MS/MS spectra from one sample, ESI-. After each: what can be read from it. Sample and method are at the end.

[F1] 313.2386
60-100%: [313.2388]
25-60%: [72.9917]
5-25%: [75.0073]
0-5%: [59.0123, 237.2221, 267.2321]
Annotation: Ion formula C18H33O4-; adduct and structure open. Collision energy 27.5.

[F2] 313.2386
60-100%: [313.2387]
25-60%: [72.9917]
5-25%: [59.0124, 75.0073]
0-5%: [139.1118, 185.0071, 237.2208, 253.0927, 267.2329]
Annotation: Ion formula C18H33O4-; adduct and structure open. Collision energy 27.5.

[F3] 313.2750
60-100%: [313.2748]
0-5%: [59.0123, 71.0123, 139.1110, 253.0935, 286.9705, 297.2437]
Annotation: Best ion formula, uncertain: C19H37O3-. Collision energy 27.5.

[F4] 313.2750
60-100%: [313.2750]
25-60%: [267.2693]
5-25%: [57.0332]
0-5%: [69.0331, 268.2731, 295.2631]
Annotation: Best ion formula, uncertain: C19H37O3-. This spectrum alone may not be enough to confirm it. Confidence 0.84. Collision energy 27.5.
Peaks: 313.2750 precursor; 267.2693 C18H35O- (loss of CH2O2)

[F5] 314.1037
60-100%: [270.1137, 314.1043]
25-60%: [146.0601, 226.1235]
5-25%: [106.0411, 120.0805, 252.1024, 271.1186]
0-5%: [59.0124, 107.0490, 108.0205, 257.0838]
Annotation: C17H16NO5-; most likely C17H17NO5 as [M-H]-. No structure assigned. Confidence 0.79. Collision energy 27.5.
Peaks: 314.1043 precursor; 270.1137 C16H16NO3- (loss of CO2); 226.1235 C15H16NO- (loss of C2O4)

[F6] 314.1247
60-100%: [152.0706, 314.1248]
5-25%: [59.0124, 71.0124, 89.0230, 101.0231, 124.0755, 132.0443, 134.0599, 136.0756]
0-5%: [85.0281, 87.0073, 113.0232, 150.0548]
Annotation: C14H20NO7-; most likely C14H21NO7 as [M-H]-. No structure assigned. Collision energy 27.5.

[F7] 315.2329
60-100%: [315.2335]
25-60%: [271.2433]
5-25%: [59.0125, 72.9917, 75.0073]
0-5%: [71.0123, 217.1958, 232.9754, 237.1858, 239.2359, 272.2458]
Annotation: Tentatively the lipid FA 21:5 (C21H32O2, [M-H]-). Collision energy 27.5.

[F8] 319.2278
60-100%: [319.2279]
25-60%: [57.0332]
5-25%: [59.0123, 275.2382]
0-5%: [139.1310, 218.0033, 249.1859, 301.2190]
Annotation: Ion formula C20H31O3-; adduct and structure open. Collision energy 27.5.

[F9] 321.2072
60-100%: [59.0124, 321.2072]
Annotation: C19H29O4-; most likely C19H30O4 as [M-H]-. No structure assigned. Collision energy 27.5.

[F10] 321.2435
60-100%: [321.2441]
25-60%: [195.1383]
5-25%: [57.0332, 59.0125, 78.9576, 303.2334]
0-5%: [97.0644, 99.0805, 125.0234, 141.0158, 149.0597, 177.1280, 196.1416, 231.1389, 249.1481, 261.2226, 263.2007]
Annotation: C20H33O3-; most likely C20H34O3 as [M-H]-. No structure assigned. Collision energy 27.5.

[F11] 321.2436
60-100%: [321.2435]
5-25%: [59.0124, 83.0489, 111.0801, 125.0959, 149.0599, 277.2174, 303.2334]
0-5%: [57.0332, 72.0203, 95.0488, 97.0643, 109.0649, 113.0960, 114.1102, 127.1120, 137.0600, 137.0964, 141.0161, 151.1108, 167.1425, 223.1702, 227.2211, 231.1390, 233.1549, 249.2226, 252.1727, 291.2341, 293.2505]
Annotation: C20H33O3-; most likely C20H34O3 as [M-H]-. No structure assigned. Collision energy 27.5.

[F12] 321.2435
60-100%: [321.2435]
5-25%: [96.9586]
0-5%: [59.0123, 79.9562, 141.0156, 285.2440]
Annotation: Best ion formula, uncertain: C20H33O3-. Collision energy 27.5.

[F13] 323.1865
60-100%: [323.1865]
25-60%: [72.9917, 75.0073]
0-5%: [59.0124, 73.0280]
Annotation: Best ion formula, uncertain: C18H27O5-. Collision energy 27.5.

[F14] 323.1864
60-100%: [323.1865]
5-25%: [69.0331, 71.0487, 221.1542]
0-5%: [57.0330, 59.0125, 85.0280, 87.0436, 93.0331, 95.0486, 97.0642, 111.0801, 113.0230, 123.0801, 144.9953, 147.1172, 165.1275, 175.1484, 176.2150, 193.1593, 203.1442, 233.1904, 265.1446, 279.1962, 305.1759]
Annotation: C18H27O5-; most likely C18H28O5 as [M-H]-. No structure assigned. Collision energy 27.5.

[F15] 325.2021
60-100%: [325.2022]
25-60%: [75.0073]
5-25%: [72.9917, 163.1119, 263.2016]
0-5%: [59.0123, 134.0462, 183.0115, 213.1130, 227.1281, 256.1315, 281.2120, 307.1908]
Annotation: Ion formula C18H29O5-; adduct and structure open. Collision energy 27.5.

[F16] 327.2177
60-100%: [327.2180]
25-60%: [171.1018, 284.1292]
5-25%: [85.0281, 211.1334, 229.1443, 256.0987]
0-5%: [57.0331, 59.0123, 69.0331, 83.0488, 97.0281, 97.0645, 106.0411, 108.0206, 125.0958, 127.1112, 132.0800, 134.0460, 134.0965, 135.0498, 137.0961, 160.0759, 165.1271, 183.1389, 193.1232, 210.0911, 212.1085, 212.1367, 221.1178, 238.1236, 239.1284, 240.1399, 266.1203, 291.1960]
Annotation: Ion formula C18H31O5-; adduct and structure open. Collision energy 27.5.

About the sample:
Source given for the study: Marchantia polymorpha
Acquired on: Q Exactive
Project: Reference metabolome of Marchantia polymorpha, several tissues, redundant spectra removed
